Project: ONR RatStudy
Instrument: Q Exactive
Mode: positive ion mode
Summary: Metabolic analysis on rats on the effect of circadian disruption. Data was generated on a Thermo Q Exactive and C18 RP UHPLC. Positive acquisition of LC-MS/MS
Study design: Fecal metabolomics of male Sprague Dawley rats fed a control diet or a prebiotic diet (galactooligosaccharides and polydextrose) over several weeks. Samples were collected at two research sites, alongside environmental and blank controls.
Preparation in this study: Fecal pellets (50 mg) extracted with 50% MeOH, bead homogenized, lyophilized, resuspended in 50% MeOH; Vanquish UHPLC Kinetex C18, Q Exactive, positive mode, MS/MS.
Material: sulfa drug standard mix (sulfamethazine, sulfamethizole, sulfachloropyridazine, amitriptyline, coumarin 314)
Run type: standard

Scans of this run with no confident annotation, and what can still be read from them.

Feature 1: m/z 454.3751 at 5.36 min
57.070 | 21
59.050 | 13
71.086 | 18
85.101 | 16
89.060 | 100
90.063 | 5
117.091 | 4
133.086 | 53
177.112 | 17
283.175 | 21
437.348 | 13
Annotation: [M+NH4]+ of C23H48O7; a weak lead is CCCCCCCCCCCOCCOCCOCCOCCOCCOCCO or something close to it. Likely class: Organooxygen compounds.
Structure candidates for C23H48O7 [M+NH4]+, most likely first: CCCCCCCCCCCOCCOCCOCCOCCOCCOCCO, p=0.67 | not listed, p=0.33
Annotated peaks: 57.070 C4H9+ | 59.050 C3H7O+ | 71.086 C5H11+ | 85.101 C6H13+ | 89.060 C4H9O2+ | 117.091 C6H13O2+ | 133.086 C6H13O3+ | 177.112 C8H17O4+ | 283.175 C12H27O7+ | 437.348 C23H49O7+

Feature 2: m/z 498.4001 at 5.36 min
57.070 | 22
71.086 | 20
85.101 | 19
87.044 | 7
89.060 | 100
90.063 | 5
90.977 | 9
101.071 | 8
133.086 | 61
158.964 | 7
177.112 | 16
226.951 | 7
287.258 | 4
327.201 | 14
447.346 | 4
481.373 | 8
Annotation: [M+NH4]+ of C25H52O8; a weak lead is CCCCCCCCCCCOCCOCCOCCOCCOCCOCCOCCO or something close to it.
Structure candidates for C25H52O8 [M+NH4]+, most likely first: CCCCCCCCCCCOCCOCCOCCOCCOCCOCCOCCO, p=0.54 | not listed, p=0.46
Annotated peaks: 57.070 C4H9+ | 71.086 C5H11+ | 85.101 C6H13+ | 87.044 C4H7O2+ | 89.060 C4H9O2+ | 133.086 C6H13O3+ | 177.112 C8H17O4+ | 327.201 C14H31O8+ | 481.373 C25H53O8+

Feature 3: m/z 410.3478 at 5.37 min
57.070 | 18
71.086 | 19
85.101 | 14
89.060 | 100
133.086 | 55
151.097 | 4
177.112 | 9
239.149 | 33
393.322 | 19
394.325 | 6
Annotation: [M+NH4]+ of C21H44O6; a weak lead is 2-[2-[2-[2-(2-undecoxyethoxy)ethoxy]ethoxy]ethoxy]ethanol, CCCCCCCCCCCOCCOCCOCCOCCOCCO or something close to it.
Structure candidates for C21H44O6 [M+NH4]+, most likely first: 2-[2-[2-[2-(2-undecoxyethoxy)ethoxy]ethoxy]ethoxy]ethanol, CCCCCCCCCCCOCCOCCOCCOCCOCCO, p=0.65 | CC(C)CCCCCCCCOCCOCCOCCOCCOCCO, p=0.05 | not listed, p=0.30
Annotated peaks: 57.070 C4H9+ | 71.086 C5H11+ | 85.101 C6H13+ | 151.097 C6H15O4+ | 239.149 C10H23O6+ | 393.322 C21H45O6+

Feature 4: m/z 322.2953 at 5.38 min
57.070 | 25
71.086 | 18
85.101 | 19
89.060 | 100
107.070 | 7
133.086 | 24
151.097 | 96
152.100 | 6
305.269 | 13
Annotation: Likely 2-[2-(2-undecoxyethoxy)ethoxy]ethanol, CCCCCCCCCCCOCCOCCOCCO or a close isomer (C17H36O4, [M+NH4]+). Likely class: Organooxygen compounds.
Structure candidates for C17H36O4 [M+NH4]+, most likely first: 2-[2-(2-undecoxyethoxy)ethoxy]ethanol, CCCCCCCCCCCOCCOCCOCCO, p=0.72 | not listed, p=0.28
Annotated peaks: 57.070 C4H9+ | 71.086 C5H11+ | 85.101 C6H13+ | 107.070 C4H11O3+ | 151.097 C6H15O4+ | 305.269 C17H37O4+

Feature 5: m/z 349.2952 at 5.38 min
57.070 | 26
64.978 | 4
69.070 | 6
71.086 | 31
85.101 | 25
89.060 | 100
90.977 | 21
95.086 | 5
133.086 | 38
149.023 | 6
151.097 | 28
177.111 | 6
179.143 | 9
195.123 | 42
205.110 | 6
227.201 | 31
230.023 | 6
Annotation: [M+H]+ of C19H40O5; a weak lead is 2-[2-[2-(2-undecoxyethoxy)ethoxy]ethoxy]ethanol, CCCCCCCCCCCOCCOCCOCCOCCO or something close to it.
Structure candidates for C19H40O5 [M+H]+, most likely first: 2-[2-[2-(2-undecoxyethoxy)ethoxy]ethoxy]ethanol, CCCCCCCCCCCOCCOCCOCCOCCO, p=0.70 | not listed, p=0.30
Annotated peaks: 57.070 C4H9+ | 69.070 C5H9+ | 71.086 C5H11+ | 85.101 C6H13+ | 95.086 C7H11+ | 151.097 C6H15O4+ | 179.143 C12H19O+ | 195.123 C8H19O5+

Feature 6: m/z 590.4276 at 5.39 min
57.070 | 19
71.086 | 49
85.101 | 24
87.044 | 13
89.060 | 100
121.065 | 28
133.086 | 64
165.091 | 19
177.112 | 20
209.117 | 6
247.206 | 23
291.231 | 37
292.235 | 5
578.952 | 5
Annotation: [M+NH4]+ of C31H56O9; a weak lead is CCCCCCCCCc1ccc(OCCOCCOCCOCCOCCOCCOCCOCCO)cc1 or something close to it.
Structure candidates for C31H56O9 [M+NH4]+, most likely first: CCCCCCCCCc1ccc(OCCOCCOCCOCCOCCOCCOCCOCCO)cc1, p=0.42 | CCCCCCC(C)(C)c1ccc(OCCOCCOCCOCCOCCOCCOCCOCCO)cc1, p=0.07 | CCC(C)CCC(CC)c1ccc(OCCOCCOCCOCCOCCOCCOCCOCCO)cc1, p=0.03 | not listed, p=0.48
Annotated peaks: 57.070 C4H9+ | 71.086 C5H11+ | 85.101 C6H13+ | 87.044 C4H7O2+ | 121.065 C8H9O+ | 165.091 C10H13O2+ | 209.117 C12H17O3+ | 247.206 C17H27O+ | 291.231 C19H31O2+

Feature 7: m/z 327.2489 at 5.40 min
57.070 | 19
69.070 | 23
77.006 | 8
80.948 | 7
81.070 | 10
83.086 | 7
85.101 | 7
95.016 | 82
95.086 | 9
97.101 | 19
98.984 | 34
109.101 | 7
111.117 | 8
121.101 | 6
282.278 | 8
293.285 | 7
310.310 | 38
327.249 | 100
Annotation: Ion formula C17H36NaO4+; adduct and structure open. Another ion of the same compound would help confirm this.

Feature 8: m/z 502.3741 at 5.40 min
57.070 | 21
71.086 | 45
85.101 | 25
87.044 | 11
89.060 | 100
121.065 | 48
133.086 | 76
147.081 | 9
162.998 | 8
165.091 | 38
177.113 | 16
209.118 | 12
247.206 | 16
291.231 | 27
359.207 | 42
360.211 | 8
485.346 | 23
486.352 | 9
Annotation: [M+NH4]+ of C27H48O7; a weak lead is CCCCCCCCCc1ccc(OCCOCCOCCOCCOCCOCCO)cc1 or something close to it.
Structure candidates for C27H48O7 [M+NH4]+, most likely first: CCCCCCC(C)(C)c1ccc(OCCOCCOCCOCCOCCOCCO)cc1, p=0.21 | CCCCCCCCCc1ccc(OCCOCCOCCOCCOCCOCCO)cc1, p=0.14 | not listed, p=0.65
Annotated peaks: 57.070 C4H9+ | 71.086 C5H11+ | 85.101 C6H13+ | 87.044 C4H7O2+ | 121.065 C8H9O+ | 147.081 C10H11O+ | 165.091 C10H13O2+ | 209.118 C12H17O3+ | 247.206 C17H27O+ | 359.207 C18H31O7+ | 485.346 C27H49O7+

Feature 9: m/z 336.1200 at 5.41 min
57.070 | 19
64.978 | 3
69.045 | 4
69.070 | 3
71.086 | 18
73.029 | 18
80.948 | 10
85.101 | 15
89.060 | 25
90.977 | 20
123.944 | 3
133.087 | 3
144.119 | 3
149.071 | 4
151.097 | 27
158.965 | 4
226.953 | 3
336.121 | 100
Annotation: Ion formula probably C18H19NNaO4+.
Annotated peaks: 57.070 C4H9+ | 69.070 C5H9+ | 71.086 C5H11+ | 73.029 C3H5O2+ | 85.101 C6H13+ | 336.121 C18H19NNaO4+ (precursor)

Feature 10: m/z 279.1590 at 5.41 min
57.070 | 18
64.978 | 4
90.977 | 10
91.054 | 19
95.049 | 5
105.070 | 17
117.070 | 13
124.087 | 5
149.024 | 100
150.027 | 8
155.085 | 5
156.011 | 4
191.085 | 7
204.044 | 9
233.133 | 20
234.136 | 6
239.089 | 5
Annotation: Likely formula C16H22O4 ([M+H]+, ion C16H23O4+).
Structure candidates for C16H22O4 [M+H]+, most likely first: O=C1CCC2(CC1)OOC1(O2)C2CC3CC(C2)CC1C3, p=0.09 | Diisobutyl phthalate, CC(C)COC(=O)c1ccccc1C(=O)OCC(C)C, p=0.05 | Dibutyl phthalate, CCCCOC(=O)c1ccccc1C(=O)OCCCC, p=0.04 | not listed, p=0.82
Annotated peaks: 57.070 C4H9+ | 91.054 C7H7+ | 95.049 C6H7O+ | 105.070 C8H9+ | 117.070 C9H9+ | 149.024 C8H5O3+ | 191.085 C15H11+

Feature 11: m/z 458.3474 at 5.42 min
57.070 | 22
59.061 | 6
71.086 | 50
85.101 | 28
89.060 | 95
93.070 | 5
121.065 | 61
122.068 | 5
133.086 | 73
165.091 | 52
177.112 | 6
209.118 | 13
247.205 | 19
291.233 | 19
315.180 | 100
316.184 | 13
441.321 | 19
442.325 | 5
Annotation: [M+NH4]+ of C25H44O6; a weak lead is CCCCCCCCCc1ccc(OCCOCCOCCOCCOCCO)cc1 or something close to it.
Structure candidates for C25H44O6 [M+NH4]+, most likely first: CCCCCCC(C)(C)c1ccc(OCCOCCOCCOCCOCCO)cc1, p=0.28 | CCCCCCCCCc1ccc(OCCOCCOCCOCCOCCO)cc1, p=0.14 | not listed, p=0.58
Annotated peaks: 57.070 C4H9+ | 71.086 C5H11+ | 85.101 C6H13+ | 93.070 C7H9+ | 121.065 C8H9O+ | 165.091 C10H13O2+ | 209.118 C12H17O3+ | 247.205 C17H27O+ | 315.180 C16H27O6+ | 441.321 C25H45O6+

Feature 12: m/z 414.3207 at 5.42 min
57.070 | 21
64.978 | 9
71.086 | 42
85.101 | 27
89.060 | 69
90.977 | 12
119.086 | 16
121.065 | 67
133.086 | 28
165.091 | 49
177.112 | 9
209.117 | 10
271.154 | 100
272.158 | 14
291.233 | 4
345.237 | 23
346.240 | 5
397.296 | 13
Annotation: [M+NH4]+ of C23H40O5; a weak lead is nonoxynol 4, CCCCCCCCCc1ccc(OCCOCCOCCOCCO)cc1 or something close to it.
Structure candidates for C23H40O5 [M+NH4]+, most likely first: CCCCCCC(C)(C)c1ccc(OCCOCCOCCOCCO)cc1, p=0.30 | nonoxynol 4, CCCCCCCCCc1ccc(OCCOCCOCCOCCO)cc1, p=0.19 | not listed, p=0.51
Annotated peaks: 57.070 C4H9+ | 71.086 C5H11+ | 85.101 C6H13+ | 119.086 C9H11+ | 121.065 C8H9O+ | 165.091 C10H13O2+ | 209.117 C12H17O3+ | 271.154 C14H23O5+ | 397.296 C23H41O5+

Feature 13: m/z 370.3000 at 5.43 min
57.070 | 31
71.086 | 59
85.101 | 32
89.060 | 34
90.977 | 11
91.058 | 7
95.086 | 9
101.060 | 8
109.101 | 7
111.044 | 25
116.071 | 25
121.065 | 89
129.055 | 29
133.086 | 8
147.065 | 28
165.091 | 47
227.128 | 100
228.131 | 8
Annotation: Ion formula probably C21H40NO4+. A better scan would help confirm this.
Annotated peaks: 57.070 C4H9+ | 71.086 C5H11+ | 85.101 C6H13+ | 95.086 C7H11+ | 101.060 C5H9O2+ | 109.101 C8H13+ | 111.044 C6H7O2+ | 121.065 C8H9O+ | 129.055 C6H9O3+ | 147.065 C6H11O4+ | 165.091 C10H13O2+ | 227.128 C12H19O4+

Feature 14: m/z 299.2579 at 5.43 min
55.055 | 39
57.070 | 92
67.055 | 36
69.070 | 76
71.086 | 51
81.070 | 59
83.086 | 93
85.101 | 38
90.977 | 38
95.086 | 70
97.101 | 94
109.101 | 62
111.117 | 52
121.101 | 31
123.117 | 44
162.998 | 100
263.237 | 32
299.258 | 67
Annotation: Ion formula C18H35O3+; adduct and structure open.
Annotated peaks: 55.055 C4H7+ | 57.070 C4H9+ | 67.055 C5H7+ | 69.070 C5H9+ | 71.086 C5H11+ | 81.070 C6H9+ | 83.086 C6H11+ | 85.101 C6H13+ | 95.086 C7H11+ | 97.101 C7H13+ | 109.101 C8H13+ | 111.117 C8H15+ | 121.101 C9H13+ | 123.117 C9H15+ | 263.237 C18H31O+ | 299.258 C18H35O3+ (precursor)

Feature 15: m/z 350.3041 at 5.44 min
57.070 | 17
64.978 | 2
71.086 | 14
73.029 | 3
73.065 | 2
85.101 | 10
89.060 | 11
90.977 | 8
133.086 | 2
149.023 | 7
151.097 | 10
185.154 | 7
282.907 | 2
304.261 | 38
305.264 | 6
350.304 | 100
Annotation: Likely formula C20H41NO2 ([M+Na]+, ion C20H41NNaO2+). Another ion of the same compound would help confirm this.
Annotated peaks: 57.070 C4H9+ | 71.086 C5H11+ | 73.029 C3H5O2+ | 73.065 C4H9O+ | 85.101 C6H13+ | 185.154 C11H21O2+ | 304.261 C18H35NNaO+ | 350.304 C20H41NNaO2+ (precursor)
